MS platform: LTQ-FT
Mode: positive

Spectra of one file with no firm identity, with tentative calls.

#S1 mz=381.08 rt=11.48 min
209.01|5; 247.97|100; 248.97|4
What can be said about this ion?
Reads as inorganic or metal-containing ion.

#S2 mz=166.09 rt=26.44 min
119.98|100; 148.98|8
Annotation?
Best ion formula, uncertain: C9H12NO2+.

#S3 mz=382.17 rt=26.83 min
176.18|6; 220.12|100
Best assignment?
Tentatively Zeatin-o-glucoside, CC(=CCNc1ncnc2nc[nH]c12)COC1OC(CO)C(O)C(O)C1O or a related isomer (C16H23N5O6, [M+H]+).
Structure candidates for C16H23N5O6 [M+H]+, most likely first: 0.61 Zeatin-o-glucoside, CC(=CCNc1ncnc2nc[nH]c12)COC1OC(CO)C(O)C(O)C1O | 0.39 something else
